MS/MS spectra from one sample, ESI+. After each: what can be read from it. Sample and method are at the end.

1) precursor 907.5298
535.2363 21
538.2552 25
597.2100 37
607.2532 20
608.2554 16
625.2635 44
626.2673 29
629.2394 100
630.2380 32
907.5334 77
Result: Best ion formula, uncertain: C55H72N4NaO6+. Eluted at 12.1 min.
Peak formulas, by exact mass: 538.2552: C32H37NNaO5+ | 597.2100: C34H30N4NaO5+ | 608.2554: C39H37NaO5+• | 625.2635: C38H38N2NaO5+ | 626.2673: C39H36N3O5+ | 907.5334: C55H72N4NaO6+ precursor
Chance of each structure for C55H72N4O6 [M+Na]+: C=CC1=C(C)C2=NC1=CC1=NC(=C(CC)C1=CO)C=c1[nH]c3c(c1C)C(=O)C(C(=O)OC)C=3C1=NC(=C2)C(C)C1CCC(=O)OCC=C(C)CCCC(C)CCCC(C)CCCC(C)C: 0.12 | CCC1=C(C)C2=NC1=CC1=NC3=C(C4=NC(=CC5=NC(=C2)C(C(C)=O)=C5C)C(C)C4CCC(=O)OCC=C(C)CCCC(C)CCCC(C)CCCC(C)C)C(C(=O)OC)C(=O)C3=C1C (in silico): 0.05 | C=CC1=C2C=C3N=C(C=c4[nH]c5c(c4C)C(=O)C(C(=O)OC)C=5C4=NC(=CC(=N2)C1=CO)C(C)C4CCC(=O)OCC=C(C)CCCC(C)CCCC(C)CCCC(C)C)C(CC)=C3C: 0.05 | other: 0.78

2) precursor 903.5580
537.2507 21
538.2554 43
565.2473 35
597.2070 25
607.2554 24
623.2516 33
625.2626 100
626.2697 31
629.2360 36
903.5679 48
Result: Best ion formula, uncertain: C55H75N4O7+. Eluted at 12.1 min.
Peak formulas, by exact mass: 537.2507: C32H33N4O4+ | 538.2554: C29H36N3O7+ | 565.2473: C35H35NO6+• | 607.2554: C35H35N4O6+ | 623.2516: C35H35N4O7+ | 625.2626: C35H37N4O7+ | 626.2697: C35H38N4O7+• | 903.5679: C55H75N4O7+ precursor
Chance of each structure for C55H74N4O7 [M+H]+: C=Cc1c(C)c2cc3nc(c4c5nc(cc6[nH]c(cc1[nH]2)c(C)c6CC)C(C)=C5C(=O)OC4(O)C(=O)OC)C(CCC(=O)OCC=C(C)CCCC(C)CCCC(C)CCCC(C)C)C3C: 0.07 | CCC1=C(C)C2=NC1=CC1=C(C)C3=C(O)C(O)(C(=O)OC)C(=C4NC(=CC5=NC(=C2)C(C(C)=O)=C5C)C(C)C4CCC(=O)OCC=C(C)CCCC(C)CCCC(C)CCCC(C)C)C3=N1: 0.05 | other: 0.88

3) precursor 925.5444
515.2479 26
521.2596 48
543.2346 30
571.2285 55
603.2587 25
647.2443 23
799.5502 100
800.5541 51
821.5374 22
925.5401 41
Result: Tentatively C=Cc1c(C)c2cc3nc(c4c5nc(cc6[nH]c(cc1[nH]2)c(C)c6CC)C(C)=C5C(=O)OC4(O)C(=O)OC)C(CCC(=O)OCC=C(C)CCCC(C)CCCC(C)CCCC(C)C)C3C or a related isomer (C55H74N4O7, [M+Na]+). Eluted at 12.1 min.
Peak formulas, by exact mass: 647.2443: C35H36N4NaO7+ | 925.5401: C55H74N4NaO7+ precursor
Chance of each structure for C55H74N4O7 [M+Na]+: C=Cc1c(C)c2cc3nc(c4c5nc(cc6[nH]c(cc1[nH]2)c(C)c6CC)C(C)=C5C(=O)OC4(O)C(=O)OC)C(CCC(=O)OCC=C(C)CCCC(C)CCCC(C)CCCC(C)C)C3C: 0.69 | other: 0.31

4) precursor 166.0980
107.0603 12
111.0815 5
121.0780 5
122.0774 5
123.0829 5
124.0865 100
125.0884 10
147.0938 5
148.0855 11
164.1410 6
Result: Best ion formula, uncertain: C8H12N3O+. Eluted at 12.2 min.
Peak formulas, by exact mass: 107.0603: C6H7N2+ loss of C2H5NO | 124.0865: C6H10N3+ loss of C2H2O
Chance of each structure for C8H11N3O [M+H]+: N-(4,6-dimethylpyrimidin-2-yl)acetamide, CC(=O)Nc1nc(C)cc(C)n1: 0.19 | other: 0.81

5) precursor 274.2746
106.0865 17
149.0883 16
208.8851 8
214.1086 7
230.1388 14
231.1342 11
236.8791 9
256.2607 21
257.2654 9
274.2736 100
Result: Composition C16H36NO2+; not identified further. This scan alone may not settle the call. Eluted at 12.3 min.

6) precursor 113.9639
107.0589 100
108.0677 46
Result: Likely inorganic or metal-containing ion. This scan alone may not settle the call. Eluted at 12.5 min.

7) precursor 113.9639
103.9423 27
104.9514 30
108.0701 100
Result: Likely inorganic or metal-containing ion. This scan alone may not settle the call. Eluted at 12.5 min.

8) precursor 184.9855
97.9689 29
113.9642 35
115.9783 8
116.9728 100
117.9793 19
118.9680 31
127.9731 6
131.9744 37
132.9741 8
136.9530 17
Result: Likely inorganic or metal-containing ion. Eluted at 12.5 min.

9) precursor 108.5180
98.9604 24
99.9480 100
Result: Likely inorganic or metal-containing ion. This scan alone may not settle the call. Eluted at 12.5 min.

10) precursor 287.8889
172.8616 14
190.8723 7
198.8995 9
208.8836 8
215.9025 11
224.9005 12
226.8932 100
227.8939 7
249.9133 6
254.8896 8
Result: Likely inorganic or metal-containing ion. Eluted at 12.5 min.

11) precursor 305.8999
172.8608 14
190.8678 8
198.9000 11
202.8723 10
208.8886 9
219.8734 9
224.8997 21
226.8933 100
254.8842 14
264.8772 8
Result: Likely inorganic or metal-containing ion. Eluted at 12.5 min.

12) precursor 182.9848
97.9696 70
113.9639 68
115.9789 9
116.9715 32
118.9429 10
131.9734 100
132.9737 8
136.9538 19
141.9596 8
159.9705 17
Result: Likely inorganic or metal-containing ion. Eluted at 12.6 min.

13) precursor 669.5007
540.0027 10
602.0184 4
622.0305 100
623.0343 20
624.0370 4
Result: Likely siloxane background ion. This scan alone may not settle the call. Eluted at 12.8 min.

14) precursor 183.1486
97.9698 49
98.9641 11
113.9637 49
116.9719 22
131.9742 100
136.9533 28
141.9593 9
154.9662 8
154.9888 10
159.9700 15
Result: Likely inorganic or metal-containing ion. Eluted at 12.9 min.

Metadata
Species: Atta texana
Instrument: maXis
This injection: setting: fungus garden layer B; material: fungus garden; extract: dichloromethane-methanol (2:1); method: C18 reversed phase LC, maXis Q-TOF, ESI positive
Data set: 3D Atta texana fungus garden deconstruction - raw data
Keywords: Atta texana, Fungus-growing Atta texana
